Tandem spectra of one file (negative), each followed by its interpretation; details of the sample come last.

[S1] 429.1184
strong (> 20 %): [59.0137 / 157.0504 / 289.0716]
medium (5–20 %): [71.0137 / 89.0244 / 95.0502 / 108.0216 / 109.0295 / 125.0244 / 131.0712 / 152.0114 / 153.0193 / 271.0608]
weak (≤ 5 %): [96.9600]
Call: Tentative composition C22H21O9-. Estimated probability 0.59. CE 27.5.
Annotated peaks: 59.0137 = C2H3O2- | 71.0137 = C3H3O2- | 89.0244 = C3H5O3- | 95.0502 = C6H7O- | 108.0216 = C6H4O2-• | 109.0295 = C6H5O2- | 125.0244 = C6H5O3- | 131.0712 = C6H11O3- | 152.0114 = C7H4O4-• | 153.0193 = C7H5O4- | 157.0504 = C7H9O4- | 271.0608 = C15H11O5- loss of C7H10O4 | 289.0716 = C15H13O6- loss of C7H8O3

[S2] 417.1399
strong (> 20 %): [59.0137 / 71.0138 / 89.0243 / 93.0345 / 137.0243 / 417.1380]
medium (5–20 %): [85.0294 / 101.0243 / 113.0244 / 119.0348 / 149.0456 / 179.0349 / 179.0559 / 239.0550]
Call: Precursor loses C12H20O10 to 93.0345. By mass alone: 113.0244 C5H5O3-, 101.0243 C4H5O3-, 89.0243 C3H5O3-, 85.0294 C4H5O2-, 71.0138 C3H3O2-, 59.0137 C2H3O2-. Possible markers: 89.0243 (lactate). CE 27.5.

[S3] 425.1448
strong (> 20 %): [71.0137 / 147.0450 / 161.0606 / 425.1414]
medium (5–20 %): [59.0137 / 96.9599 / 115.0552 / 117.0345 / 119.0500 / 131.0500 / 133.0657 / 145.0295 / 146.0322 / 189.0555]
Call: By mass alone: 115.0552 C9H7-, 71.0137 C3H3O2-, 59.0137 C2H3O2-. CE 27.5.

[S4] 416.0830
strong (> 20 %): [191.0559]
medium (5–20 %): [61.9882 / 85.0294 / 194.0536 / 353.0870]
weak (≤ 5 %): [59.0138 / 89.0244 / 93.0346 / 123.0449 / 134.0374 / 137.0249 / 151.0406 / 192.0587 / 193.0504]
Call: Tentative composition C16H18NO12-. Estimated probability 0.78. CE 27.5.
Annotated peaks: 59.0138 = C2H3O2- | 85.0294 = C4H5O2- | 191.0559 = C7H11O6- | 193.0504 = C10H9O4-

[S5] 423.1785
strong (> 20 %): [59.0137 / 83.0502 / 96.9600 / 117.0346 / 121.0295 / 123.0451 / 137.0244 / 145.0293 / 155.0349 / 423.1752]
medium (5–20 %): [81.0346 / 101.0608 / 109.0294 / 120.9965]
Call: By mass alone: 81.0346 C5H5O-, 59.0137 C2H3O2-. CE 27.5.

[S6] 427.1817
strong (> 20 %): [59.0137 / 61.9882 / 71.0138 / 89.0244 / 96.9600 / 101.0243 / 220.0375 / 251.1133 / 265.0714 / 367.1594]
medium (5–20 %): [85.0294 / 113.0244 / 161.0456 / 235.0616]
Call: Tentative composition C17H31O12-. Estimated probability 0.87. CE 27.5.
Annotated peaks: 59.0137 = C2H3O2- | 71.0138 = C3H3O2- | 85.0294 = C4H5O2- | 89.0244 = C3H5O3- | 101.0243 = C4H5O3- | 113.0244 = C5H5O3- | 161.0456 = C6H9O5- | 220.0375 = C11H8O5-• | 251.1133 = C10H19O7- loss of C7H12O5

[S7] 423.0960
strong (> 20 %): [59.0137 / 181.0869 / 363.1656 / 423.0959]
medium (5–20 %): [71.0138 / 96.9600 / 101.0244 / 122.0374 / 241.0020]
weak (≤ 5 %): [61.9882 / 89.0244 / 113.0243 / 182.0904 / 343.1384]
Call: C16H23O11S-; most likely C16H24O11S as [M-H]-. No structure assigned. Estimated probability 0.75. CE 27.5.
Annotated peaks: 59.0137 = C2H3O2- | 71.0138 = C3H3O2- | 89.0244 = C3H5O3- | 96.9600 = HO4S- | 101.0244 = C4H5O3- | 181.0869 = C10H13O3- | 241.0020 = C6H9O8S- loss of C10H14O3 | 423.0959 = C16H23O11S- (precursor)

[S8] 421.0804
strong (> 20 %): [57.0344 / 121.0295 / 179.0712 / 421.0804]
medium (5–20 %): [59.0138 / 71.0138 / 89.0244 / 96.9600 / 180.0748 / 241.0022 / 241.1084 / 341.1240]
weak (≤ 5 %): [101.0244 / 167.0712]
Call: Tentative composition C16H21O11S-. Estimated probability 0.57. CE 27.5.
Annotated peaks: 57.0344 = C3H5O- | 59.0138 = C2H3O2- | 71.0138 = C3H3O2- | 89.0244 = C3H5O3- | 96.9600 = HO4S- | 101.0244 = C4H5O3- | 121.0295 = C7H5O2- | 167.0712 = C9H11O3- | 179.0712 = C10H11O3- | 241.0022 = C6H9O8S- loss of C10H12O3 | 241.1084 = C12H17O5- loss of C4H4O6S | 341.1240 = C16H21O8- loss of SO3 | 421.0804 = C16H21O11S- (precursor)

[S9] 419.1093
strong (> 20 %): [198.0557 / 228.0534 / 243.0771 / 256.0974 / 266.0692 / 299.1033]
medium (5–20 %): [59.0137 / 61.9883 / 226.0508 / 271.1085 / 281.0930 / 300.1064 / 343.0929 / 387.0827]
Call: Precursor loses CH4O to 387.0827, C6H8O6 to 243.0771. Tentative formulas, best first: C19H19N2O9- (score 0.84, explains 96%). Assuming C19H19N2O9-: fragments: 387.0827 C18H15N2O8-, 343.0929 C17H15N2O6-, 299.1033 C16H15N2O4-, 281.0930 C16H13N2O3-, 271.1085 C15H15N2O3-, 256.0974 C15H14NO3-, 243.0771 C13H11N2O3-, 226.0508 C13H8NO3-, 198.0557 C12H8NO2-, 59.0137 C2H3O2-. CE 27.5.

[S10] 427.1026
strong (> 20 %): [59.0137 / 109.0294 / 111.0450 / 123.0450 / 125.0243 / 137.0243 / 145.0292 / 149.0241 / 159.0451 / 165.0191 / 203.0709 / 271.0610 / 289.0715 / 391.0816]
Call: C22H19O9-; most likely C22H20O9 as [M-H]-. No structure assigned. Estimated probability 0.83. CE 27.5.
Ranked candidates for C22H20O9 [M-H]-: Catechin 3-O-(1-hydroxy-6-oxo-2-cyclohexene-1-carboxylate), O=C1CCC=CC1(O)C(=O)OC1Cc2c(O)cc(O)cc2OC1c1ccc(O)c(O)c1, p=15% | Oc1cc(O)c(Cc2c(O)cc(O)c3c2OC(c2ccc(O)c(O)c2)C(O)C3)c(O)c1, p=9% | something else, p=76%
Annotated peaks: 59.0137 = C2H3O2- | 109.0294 = C6H5O2- | 111.0450 = C6H7O2- | 123.0450 = C7H7O2- | 125.0243 = C6H5O3- | 137.0243 = C7H5O3- | 145.0292 = C9H5O2- | 149.0241 = C8H5O3- | 159.0451 = C10H7O2- | 165.0191 = C8H5O4- | 203.0709 = C12H11O3- | 271.0610 = C15H11O5- loss of C7H8O4 | 289.0715 = C15H13O6- loss of C7H6O3 | 391.0816 = C22H15O7- loss of 2 H2O

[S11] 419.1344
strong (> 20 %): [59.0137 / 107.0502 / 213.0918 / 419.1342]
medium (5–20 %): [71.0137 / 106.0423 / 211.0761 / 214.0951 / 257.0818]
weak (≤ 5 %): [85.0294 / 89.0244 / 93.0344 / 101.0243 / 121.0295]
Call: [M-H]- of C21H24O9; a weak lead is O=C(O)c1c(O)cccc1CCc1ccc(OC2OC(CO)C(O)C(O)C2O)cc1 or something close to it. Class: Stilbenes. Estimated probability 0.64. CE 27.5.
Ranked candidates for C21H24O9 [M-H]-: O=C(O)c1c(O)cccc1CCc1ccc(OC2OC(CO)C(O)C(O)C2O)cc1, p=64% | something else, p=36%
Annotated peaks: 59.0137 = C2H3O2- | 71.0137 = C3H3O2- | 85.0294 = C4H5O2- | 89.0244 = C3H5O3- | 93.0344 = C6H5O- | 101.0243 = C4H5O3- | 106.0423 = C7H6O-• | 107.0502 = C7H7O- | 121.0295 = C7H5O2- | 211.0761 = C14H11O2- | 213.0918 = C14H13O2- | 257.0818 = C15H13O4- loss of C6H10O5 | 419.1342 = C21H23O9- (precursor)

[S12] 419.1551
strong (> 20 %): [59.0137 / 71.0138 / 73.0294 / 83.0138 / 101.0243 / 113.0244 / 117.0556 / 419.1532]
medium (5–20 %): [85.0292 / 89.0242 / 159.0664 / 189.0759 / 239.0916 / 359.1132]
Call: By mass alone: 117.0556 C5H9O3-, 113.0244 C5H5O3-, 101.0243 C4H5O3-, 89.0242 C3H5O3-, 85.0292 C4H5O2-, 83.0138 C4H3O2-, 73.0294 C3H5O2-, 71.0138 C3H3O2-, 59.0137 C2H3O2-. Possible markers: 113.0244 (hexuronic acid or hexose fragment). CE 27.5.

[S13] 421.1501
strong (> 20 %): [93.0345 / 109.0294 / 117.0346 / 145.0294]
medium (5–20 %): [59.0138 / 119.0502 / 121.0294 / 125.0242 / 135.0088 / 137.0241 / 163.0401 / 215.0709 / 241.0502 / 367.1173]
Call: [M-H]- of C21H26O9; a weak lead is O=C(C=Cc1ccc(O)cc1)OC1C(OC2CC=CCC2O)OC(CO)C(O)C1O or something close to it. Estimated probability 0.50. CE 27.5.
Ranked candidates for C21H26O9 [M-H]-: O=C(C=Cc1ccc(O)cc1)OC1C(OC2CC=CCC2O)OC(CO)C(O)C1O, p=18% | something else, p=82%
Annotated peaks: 59.0138 = C2H3O2- | 93.0345 = C6H5O- | 109.0294 = C6H5O2- | 117.0346 = C8H5O- | 119.0502 = C8H7O- | 121.0294 = C7H5O2- | 125.0242 = C6H5O3- | 137.0241 = C7H5O3- | 145.0294 = C9H5O2- | 163.0401 = C9H7O3- | 215.0709 = C13H11O3- | 241.0502 = C14H9O4- loss of C7H16O5

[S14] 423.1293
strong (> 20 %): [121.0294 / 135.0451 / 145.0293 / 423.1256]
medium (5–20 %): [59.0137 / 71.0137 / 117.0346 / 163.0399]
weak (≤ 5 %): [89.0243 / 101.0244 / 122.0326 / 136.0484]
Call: C20H23O10-; most likely C20H24O10 as [M-H]-. No structure assigned. Estimated probability 0.74. CE 27.5.
Annotated peaks: 59.0137 = C2H3O2- | 71.0137 = C3H3O2- | 117.0346 = C8H5O- | 121.0294 = C7H5O2- | 135.0451 = C8H7O2- | 145.0293 = C9H5O2- | 163.0399 = C9H7O3- | 423.1256 = C20H23O10- (precursor)

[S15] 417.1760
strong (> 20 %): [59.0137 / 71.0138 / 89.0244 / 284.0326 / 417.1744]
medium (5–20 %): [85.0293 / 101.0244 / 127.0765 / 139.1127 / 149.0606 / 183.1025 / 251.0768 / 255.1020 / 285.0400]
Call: Tentative formulas, best first: C19H29O10- (score 0.90, explains 87%). Top candidate: [M-H]- of C19H30O10. Assuming C19H29O10-: peaks explained: 255.1020 C16H15O3-, 251.0768 C9H15O8-, 183.1025 C10H15O3-, 149.0606 C9H9O2-, 139.1127 C9H15O-, 127.0765 C7H11O2-, 101.0244 C4H5O3-, 89.0244 C3H5O3-, 85.0293 C4H5O2-, 71.0138 C3H3O2-, 59.0137 C2H3O2-. CE 27.5.

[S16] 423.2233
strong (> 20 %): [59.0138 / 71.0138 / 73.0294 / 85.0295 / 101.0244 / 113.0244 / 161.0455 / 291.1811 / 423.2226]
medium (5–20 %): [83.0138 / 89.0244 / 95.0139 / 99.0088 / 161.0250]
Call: [M-H]- of C19H36O10; a weak lead is CCCCCCCCOC1OC(COC2OCC(O)C(O)C2O)C(O)C(O)C1O or something close to it. Class: Fatty Acyls. Estimated probability 0.70. CE 27.5.
Annotated peaks: 59.0138 = C2H3O2- | 71.0138 = C3H3O2- | 73.0294 = C3H5O2- | 83.0138 = C4H3O2- | 85.0295 = C4H5O2- | 89.0244 = C3H5O3- | 95.0139 = C5H3O2- | 99.0088 = C4H3O3- | 101.0244 = C4H5O3- | 113.0244 = C5H5O3- | 161.0250 = C9H5O3- | 161.0455 = C6H9O5- | 291.1811 = C14H27O6- loss of C5H8O4 | 423.2226 = C19H35O10- (precursor)

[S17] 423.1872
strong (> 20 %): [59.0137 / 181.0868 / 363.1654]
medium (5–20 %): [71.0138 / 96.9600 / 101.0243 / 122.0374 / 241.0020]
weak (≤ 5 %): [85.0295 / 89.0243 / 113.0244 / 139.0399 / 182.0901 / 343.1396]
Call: Tentative composition C18H31O11-. Estimated probability 0.82. CE 27.5.
Annotated peaks: 59.0137 = C2H3O2- | 71.0138 = C3H3O2- | 101.0243 = C4H5O3- | 181.0868 = C10H13O3- | 363.1654 = C16H27O9- loss of C2H4O2

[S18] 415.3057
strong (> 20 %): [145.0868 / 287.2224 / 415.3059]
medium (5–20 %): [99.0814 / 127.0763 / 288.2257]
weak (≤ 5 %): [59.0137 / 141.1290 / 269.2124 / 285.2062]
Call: Tentative composition C23H43O6-. Estimated probability 0.86. CE 27.5.
Annotated peaks: 99.0814 = C6H11O- | 127.0763 = C7H11O2- | 145.0868 = C7H13O3- | 269.2124 = C16H29O3- loss of C7H14O3 | 287.2224 = C16H31O4- loss of C7H12O2 | 415.3059 = C23H43O6- (precursor)

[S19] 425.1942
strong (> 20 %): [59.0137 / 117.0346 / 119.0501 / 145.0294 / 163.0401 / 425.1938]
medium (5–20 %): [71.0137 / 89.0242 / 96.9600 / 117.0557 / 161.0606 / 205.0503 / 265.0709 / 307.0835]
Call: By mass alone: 117.0557 C5H9O3-, 89.0242 C3H5O3-, 71.0137 C3H3O2-, 59.0137 C2H3O2-. Tentative formulas, best first: C20H29N2O8- (score 0.08, explains 84%). CE 27.5.

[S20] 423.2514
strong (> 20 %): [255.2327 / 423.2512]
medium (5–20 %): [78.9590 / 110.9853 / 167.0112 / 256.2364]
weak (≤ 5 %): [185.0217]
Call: [M-H]- of C20H41O7P; a weak lead is CCCCCCCCCCCCCCCC(=O)OCC(O)COP(=O)(O)OC or something close to it. Estimated probability 0.56. CE 27.5.
Ranked candidates for C20H41O7P [M-H]-: CCCCCCCCCCCCCCCC(=O)OCC(O)COP(=O)(O)OC, p=56% | CCCCCCCCCCCCCCCC(=O)OC(CO)COP(=O)(O)OC (in silico), p=4% | (2-methoxy-3-phosphonooxypropyl) hexadecanoate, CCCCCCCCCCCCCCCC(=O)OCC(COP(=O)(O)O)OC, p=4% | something else, p=36%
Annotated peaks: 78.9590 = O3P- | 110.9853 = CH4O4P- | 167.0112 = C4H8O5P- | 255.2327 = C16H31O2- loss of C4H9O5P | 423.2512 = C20H40O7P- (precursor)

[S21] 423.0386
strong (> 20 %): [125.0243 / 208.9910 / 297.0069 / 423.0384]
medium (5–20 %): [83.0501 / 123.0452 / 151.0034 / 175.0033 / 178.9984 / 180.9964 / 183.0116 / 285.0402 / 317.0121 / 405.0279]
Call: Precursor loses H2O to 405.0279. Tentative formulas, best first: C18H15O10S- (score 0.53, explains 92%). Top candidate: [M-H]- of C18H16O10S. Assuming C18H15O10S-: assigned ions: 405.0279 C18H13O9S-, 317.0121 C15H9O6S-, 297.0069 C12H9O7S-, 285.0402 C15H9O6-, 208.9910 C9H5O4S-, 183.0116 C8H7O3S-, 180.9964 C8H5O3S-, 125.0243 C6H5O3-, 123.0452 C7H7O2-, 83.0501 C5H7O-. CE 27.5.

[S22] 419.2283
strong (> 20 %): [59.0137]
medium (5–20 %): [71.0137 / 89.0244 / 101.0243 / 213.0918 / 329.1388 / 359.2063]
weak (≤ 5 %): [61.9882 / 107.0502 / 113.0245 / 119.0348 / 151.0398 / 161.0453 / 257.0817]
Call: Tentative composition C20H35O9-. Estimated probability 0.86. CE 27.5.
Annotated peaks: 59.0137 = C2H3O2- | 71.0137 = C3H3O2- | 89.0244 = C3H5O3- | 101.0243 = C4H5O3- | 107.0502 = C7H7O- | 213.0918 = C14H13O2-

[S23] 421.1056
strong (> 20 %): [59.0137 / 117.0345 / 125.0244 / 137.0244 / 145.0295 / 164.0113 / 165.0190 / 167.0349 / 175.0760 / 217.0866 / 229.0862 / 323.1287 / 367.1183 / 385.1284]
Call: C21H22ClO7-; most likely C21H22O7 as [M+Cl]-. No structure assigned. Estimated probability 0.82. CE 27.5.
Annotated peaks: 59.0137 = C2H3O2- | 117.0345 = C8H5O- | 125.0244 = C6H5O3- | 137.0244 = C7H5O3- | 145.0295 = C9H5O2- | 165.0190 = C8H5O4- | 167.0349 = C8H7O4- | 175.0760 = C11H11O2- | 217.0866 = C13H13O3- | 323.1287 = C20H19O4- loss of CH3ClO3 | 367.1183 = C21H19O6- loss of H3ClO | 385.1284 = C21H21O7- loss of HCl

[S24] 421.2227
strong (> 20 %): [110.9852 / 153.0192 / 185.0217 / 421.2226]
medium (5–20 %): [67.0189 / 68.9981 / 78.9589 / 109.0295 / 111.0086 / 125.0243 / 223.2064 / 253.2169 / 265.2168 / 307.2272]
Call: Tentative composition C23H33O7-. Estimated probability 0.83. CE 27.5.
Annotated peaks: 67.0189 = C4H3O- | 68.9981 = C3HO2- | 109.0295 = C6H5O2- | 111.0086 = C5H3O3- | 125.0243 = C6H5O3- | 153.0192 = C7H5O4- | 223.2064 = C15H27O- loss of C8H6O6 | 253.2169 = C16H29O2- loss of C7H4O5 | 265.2168 = C17H29O2- loss of C6H4O5 | 307.2272 = C19H31O3- loss of C4H2O4 | 421.2226 = C23H33O7- (precursor)

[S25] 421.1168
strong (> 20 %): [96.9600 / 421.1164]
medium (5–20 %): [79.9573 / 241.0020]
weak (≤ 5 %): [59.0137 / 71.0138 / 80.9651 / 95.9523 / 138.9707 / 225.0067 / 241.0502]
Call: Tentative composition C17H25O10S-. Estimated probability 0.51. CE 27.5.
Annotated peaks: 96.9600 = HO4S- | 241.0020 = C6H9O8S- loss of C11H16O2 | 421.1164 = C17H25O10S- (precursor)

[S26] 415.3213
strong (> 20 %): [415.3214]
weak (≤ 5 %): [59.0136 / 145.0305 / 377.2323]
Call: Tentative composition C27H43O3-. Estimated probability 0.85. CE 27.5.
Annotated peaks: 59.0136 = C2H3O2- | 145.0305 = C9H5O2- | 415.3214 = C27H43O3- (precursor)

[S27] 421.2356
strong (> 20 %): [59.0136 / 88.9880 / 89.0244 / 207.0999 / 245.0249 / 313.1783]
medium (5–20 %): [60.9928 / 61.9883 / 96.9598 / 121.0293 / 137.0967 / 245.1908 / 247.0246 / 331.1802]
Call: By mass alone: 89.0244 C3H5O3-, 59.0136 C2H3O2-. Possible markers: 89.0244 (lactate). Tentative formulas, best first: C22H33N2O6- (score 0.21, explains 70%). CE 27.5.

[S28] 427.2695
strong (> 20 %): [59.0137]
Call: Tentative composition C23H39O7-. Estimated probability 0.67. CE 27.5.
Annotated peaks: 59.0137 = C2H3O2-

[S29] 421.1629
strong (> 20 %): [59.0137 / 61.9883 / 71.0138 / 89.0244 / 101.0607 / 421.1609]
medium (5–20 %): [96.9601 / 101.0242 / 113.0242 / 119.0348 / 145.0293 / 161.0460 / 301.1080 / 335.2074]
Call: By mass alone: 161.0460 C6H9O5-, 113.0242 C5H5O3-, 101.0242 C4H5O3-, 89.0244 C3H5O3-, 71.0138 C3H3O2-, 59.0137 C2H3O2-. Possible markers: 113.0242 (hexuronic acid or hexose fragment), 89.0244 (lactate). CE 27.5.

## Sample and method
Source given for the study: Salix chienii
Mass spectrometer: Q Exactive
Project: Reference metabolome of Salix chienii, several tissues, redundant spectra removed
